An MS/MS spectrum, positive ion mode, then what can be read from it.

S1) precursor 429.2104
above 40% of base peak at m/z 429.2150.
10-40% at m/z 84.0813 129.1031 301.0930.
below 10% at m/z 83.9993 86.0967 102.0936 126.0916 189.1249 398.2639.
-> Fragments with one fitting formula: 126.0916 C7H12NO+, 86.0967 C5H12N+, 84.0813 C5H10N+. Often a marker: 86.0967 (leucine or isoleucine immonium), 84.0813 (lysine or pipecolate immonium); isomers are possible. Eluted at 6.4 min.

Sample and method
Organism: Streptomyces coelicolor
Mass spectrometer: Orbitrap ID-X
Study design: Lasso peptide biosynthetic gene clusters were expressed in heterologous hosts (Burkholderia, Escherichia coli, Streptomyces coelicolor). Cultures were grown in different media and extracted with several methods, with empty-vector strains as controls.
Sample: extract: butanol; method: Orbitrap ID-X LC-MS/MS
Dataset: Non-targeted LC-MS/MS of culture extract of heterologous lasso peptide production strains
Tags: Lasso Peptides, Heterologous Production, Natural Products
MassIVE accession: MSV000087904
